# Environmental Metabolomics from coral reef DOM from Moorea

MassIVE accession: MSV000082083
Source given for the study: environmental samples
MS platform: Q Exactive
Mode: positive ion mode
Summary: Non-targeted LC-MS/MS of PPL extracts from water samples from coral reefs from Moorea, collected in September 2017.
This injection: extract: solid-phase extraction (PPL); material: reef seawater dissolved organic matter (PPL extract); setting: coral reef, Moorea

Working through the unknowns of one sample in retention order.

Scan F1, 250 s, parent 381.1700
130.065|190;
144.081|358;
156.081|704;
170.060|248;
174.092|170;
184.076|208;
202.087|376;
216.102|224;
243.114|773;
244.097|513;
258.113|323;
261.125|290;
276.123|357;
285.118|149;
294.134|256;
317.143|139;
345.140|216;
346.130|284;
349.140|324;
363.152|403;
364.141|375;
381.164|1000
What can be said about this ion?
Likely calcium adduct ion: CaC17H29N2O5+. Estimated probability 0.67.

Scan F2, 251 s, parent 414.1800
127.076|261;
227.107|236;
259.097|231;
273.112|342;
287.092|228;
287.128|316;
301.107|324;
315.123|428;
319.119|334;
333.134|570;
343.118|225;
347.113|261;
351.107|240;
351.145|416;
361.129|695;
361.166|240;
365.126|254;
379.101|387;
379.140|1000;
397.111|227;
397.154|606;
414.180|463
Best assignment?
Reads as metal adduct ion. Estimated probability 0.74.

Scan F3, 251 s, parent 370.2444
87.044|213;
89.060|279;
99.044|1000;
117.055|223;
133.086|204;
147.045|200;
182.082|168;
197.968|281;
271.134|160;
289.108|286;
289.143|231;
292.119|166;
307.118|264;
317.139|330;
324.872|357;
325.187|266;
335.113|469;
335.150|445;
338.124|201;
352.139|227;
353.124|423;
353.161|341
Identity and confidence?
The ion is C16H36NO8+. A better scan would help confirm this. Much of the strong signal is not assigned to this ion.

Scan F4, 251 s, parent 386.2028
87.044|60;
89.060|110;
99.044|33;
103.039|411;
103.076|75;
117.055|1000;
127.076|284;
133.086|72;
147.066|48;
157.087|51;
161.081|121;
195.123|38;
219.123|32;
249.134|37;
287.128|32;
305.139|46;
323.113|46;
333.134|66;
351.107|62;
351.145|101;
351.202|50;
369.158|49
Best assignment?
Tentative composition C15H32NO10+. Estimated probability 0.64.

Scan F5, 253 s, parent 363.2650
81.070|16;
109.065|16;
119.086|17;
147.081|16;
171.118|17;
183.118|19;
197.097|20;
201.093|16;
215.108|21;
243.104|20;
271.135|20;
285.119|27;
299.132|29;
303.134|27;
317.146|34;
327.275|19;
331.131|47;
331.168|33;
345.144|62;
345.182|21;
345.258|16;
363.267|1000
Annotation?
Fragments with one fitting formula: 109.065 C7H9O+, 81.070 C6H9+.

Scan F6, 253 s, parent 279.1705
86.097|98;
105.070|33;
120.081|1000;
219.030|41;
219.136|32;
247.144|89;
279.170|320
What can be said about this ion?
Fragment formulas: 247.144 C14H19N2O2+, 120.081 C8H10N+, 86.097 C5H12N+. [M+H]+ of C15H22N2O3; a weak lead is H-Phe-Leu-OH, CC(C)CC(NC(=O)C(N)Cc1ccccc1)C(=O)O or something close to it. Class: Carboxylic acids and derivatives. Estimated probability 0.53.

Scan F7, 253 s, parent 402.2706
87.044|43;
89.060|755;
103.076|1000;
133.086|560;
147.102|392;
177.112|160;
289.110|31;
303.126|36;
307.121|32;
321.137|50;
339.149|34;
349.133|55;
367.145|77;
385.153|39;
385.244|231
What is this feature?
Peaks explained: 147.102 C7H15O3+, 133.086 C6H13O3+, 103.076 C5H11O2+, 89.060 C4H9O2+. [M+NH4]+ of C17H36O9; a weak lead is COCCOCCOCCOCCOCCOCCOCCOCCO or something close to it. Estimated probability 0.52.
Candidates for C17H36O9 [M+NH4]+, with the chance of each: COCCOCCOCCOCCOCCOCCOCCOCCO: 0.35; not listed: 0.65

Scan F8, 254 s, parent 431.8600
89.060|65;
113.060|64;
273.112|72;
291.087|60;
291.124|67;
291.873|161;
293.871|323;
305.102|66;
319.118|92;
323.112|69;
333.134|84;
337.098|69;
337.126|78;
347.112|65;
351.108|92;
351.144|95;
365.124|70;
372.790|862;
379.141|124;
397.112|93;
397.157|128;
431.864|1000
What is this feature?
Fragments with one fitting formula: 113.060 C6H9O2+, 89.060 C4H9O2+.

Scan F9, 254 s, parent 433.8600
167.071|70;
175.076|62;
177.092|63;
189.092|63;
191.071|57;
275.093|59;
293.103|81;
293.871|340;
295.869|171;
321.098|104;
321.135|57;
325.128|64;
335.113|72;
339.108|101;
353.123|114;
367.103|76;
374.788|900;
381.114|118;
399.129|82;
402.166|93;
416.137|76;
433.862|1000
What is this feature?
Fragments with one fitting formula: 167.071 C9H11O3+.

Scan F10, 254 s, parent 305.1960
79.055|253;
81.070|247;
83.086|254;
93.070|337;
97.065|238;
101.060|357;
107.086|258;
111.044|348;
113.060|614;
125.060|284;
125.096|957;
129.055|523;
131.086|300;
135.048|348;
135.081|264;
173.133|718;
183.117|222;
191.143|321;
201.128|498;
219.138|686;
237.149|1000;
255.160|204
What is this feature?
C15H29O6+; most likely C15H28O6 as [M+H]+. No structure assigned. Estimated probability 0.82.

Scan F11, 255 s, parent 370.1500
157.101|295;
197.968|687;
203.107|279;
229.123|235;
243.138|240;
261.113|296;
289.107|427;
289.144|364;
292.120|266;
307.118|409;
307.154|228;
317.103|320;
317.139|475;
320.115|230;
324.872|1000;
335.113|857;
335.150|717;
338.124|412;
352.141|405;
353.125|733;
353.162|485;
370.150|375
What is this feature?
Assigned ions: 353.125 C17H21O8+, 338.124 C16H20NO7+, 335.113 C17H19O7+, 289.107 C16H17O5+. Tentative composition C17H24NO8+. Estimated probability 0.89.

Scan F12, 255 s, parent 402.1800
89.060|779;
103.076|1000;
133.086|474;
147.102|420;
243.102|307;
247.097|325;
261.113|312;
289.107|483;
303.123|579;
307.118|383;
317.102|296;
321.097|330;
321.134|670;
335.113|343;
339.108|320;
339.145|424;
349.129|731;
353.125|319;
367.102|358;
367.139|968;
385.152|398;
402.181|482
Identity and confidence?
Likely calcium adduct ion: CaC17H32NO7+. Estimated probability 0.85.

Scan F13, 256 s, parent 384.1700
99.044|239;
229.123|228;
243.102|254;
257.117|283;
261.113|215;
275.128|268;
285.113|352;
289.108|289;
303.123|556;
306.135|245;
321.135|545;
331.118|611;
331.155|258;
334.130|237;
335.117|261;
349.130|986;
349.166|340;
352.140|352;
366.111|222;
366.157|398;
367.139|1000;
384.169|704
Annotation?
Reads as metal adduct ion. A better scan would help confirm this. Estimated probability 0.65.

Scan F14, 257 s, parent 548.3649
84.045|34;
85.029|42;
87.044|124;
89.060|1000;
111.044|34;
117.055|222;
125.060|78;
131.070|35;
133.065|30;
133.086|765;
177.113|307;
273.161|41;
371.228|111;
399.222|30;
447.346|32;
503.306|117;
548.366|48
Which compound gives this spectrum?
C24H54NO12+; most likely C24H50O12 as [M+NH4]+. No structure assigned. Class: Organooxygen compounds. Estimated probability 0.90.
Candidates for C24H50O12 [M+NH4]+, with the chance of each: CCOCCOCCOCCOCCOCCOCCOCCOCCOCCOCCOCCO (in silico): 0.13; not listed: 0.87

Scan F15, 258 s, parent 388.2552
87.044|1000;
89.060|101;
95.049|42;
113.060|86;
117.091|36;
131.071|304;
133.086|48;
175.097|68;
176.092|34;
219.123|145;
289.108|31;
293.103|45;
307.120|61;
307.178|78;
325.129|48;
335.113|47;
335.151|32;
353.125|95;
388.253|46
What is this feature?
[M+NH4]+ of C16H34O9; best candidate, uncertain: Octaethylene glycol, OCCOCCOCCOCCOCCOCCOCCOCCO. Estimated probability 0.56.
Candidates for C16H34O9 [M+NH4]+, with the chance of each: Octaethylene glycol, OCCOCCOCCOCCOCCOCCOCCOCCO: 0.56; not listed: 0.44

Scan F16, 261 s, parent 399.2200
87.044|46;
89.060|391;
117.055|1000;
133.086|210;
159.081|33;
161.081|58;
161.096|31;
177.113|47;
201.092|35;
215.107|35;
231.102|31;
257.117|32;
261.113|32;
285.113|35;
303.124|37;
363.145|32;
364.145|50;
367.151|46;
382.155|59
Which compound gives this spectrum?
Candidate ion formulas, none certain: C21H35O5S+ (score 0.34, explains 67%). Fragments with one fitting formula: 161.081 C7H13O4+, 133.086 C6H13O3+, 117.055 C5H9O3+, 89.060 C4H9O2+. Possible markers: 133.086 (polyethylene glycol unit), 89.060 (polyethylene glycol unit).

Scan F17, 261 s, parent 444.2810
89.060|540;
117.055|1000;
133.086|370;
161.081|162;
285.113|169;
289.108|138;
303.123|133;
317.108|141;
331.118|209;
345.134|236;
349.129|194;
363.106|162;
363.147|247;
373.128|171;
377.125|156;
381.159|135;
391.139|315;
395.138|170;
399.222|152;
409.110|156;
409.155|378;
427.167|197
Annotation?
The ion is C19H42NO10+. A better scan would help confirm this. Much of the strong signal is not assigned to this ion.

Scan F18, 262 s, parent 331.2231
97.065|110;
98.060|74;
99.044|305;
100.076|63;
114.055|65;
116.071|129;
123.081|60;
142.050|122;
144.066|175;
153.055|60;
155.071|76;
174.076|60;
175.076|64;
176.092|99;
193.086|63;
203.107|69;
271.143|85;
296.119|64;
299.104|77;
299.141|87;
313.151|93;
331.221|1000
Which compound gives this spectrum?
Tentative composition C16H31N2O5+. This spectrum alone may not be enough to confirm it. Estimated probability 0.69.

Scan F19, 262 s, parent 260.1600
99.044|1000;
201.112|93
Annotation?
Candidate ion formulas, none certain: C11H22N3O4+ (score 0.09, explains 79%). Fragments with one fitting formula: 99.044 C5H7O2+.

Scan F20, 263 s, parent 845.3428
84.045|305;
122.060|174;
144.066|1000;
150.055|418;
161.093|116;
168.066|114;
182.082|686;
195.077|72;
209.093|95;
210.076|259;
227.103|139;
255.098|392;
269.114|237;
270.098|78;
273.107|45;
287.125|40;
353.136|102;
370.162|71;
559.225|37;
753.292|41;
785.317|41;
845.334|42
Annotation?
Fragments with one fitting formula: 168.066 C8H10NO3+, 161.093 C6H13N2O3+, 144.066 C6H10NO3+, 122.060 C7H8NO+, 84.045 C4H6NO+. Possible markers: 84.045 (glutamate or glutamine fragment).

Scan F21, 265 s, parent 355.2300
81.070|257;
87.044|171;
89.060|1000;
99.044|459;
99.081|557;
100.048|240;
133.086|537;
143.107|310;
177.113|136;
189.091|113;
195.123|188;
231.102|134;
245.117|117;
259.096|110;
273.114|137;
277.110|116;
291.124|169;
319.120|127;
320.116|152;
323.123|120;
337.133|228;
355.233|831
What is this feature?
Fragments with one fitting formula: 143.107 C8H15O2+, 133.086 C6H13O3+, 99.081 C6H11O+, 99.044 C5H7O2+, 89.060 C4H9O2+. Possible markers: 133.086 (polyethylene glycol unit), 89.060 (polyethylene glycol unit).

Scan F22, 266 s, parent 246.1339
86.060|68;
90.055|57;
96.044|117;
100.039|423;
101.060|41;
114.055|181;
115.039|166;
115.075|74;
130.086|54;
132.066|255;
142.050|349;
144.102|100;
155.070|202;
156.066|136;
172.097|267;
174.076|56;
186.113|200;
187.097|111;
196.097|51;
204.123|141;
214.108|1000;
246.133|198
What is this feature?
C11H20NO5+; most likely C11H19NO5 as [M+H]+. No structure assigned. Estimated probability 0.72.
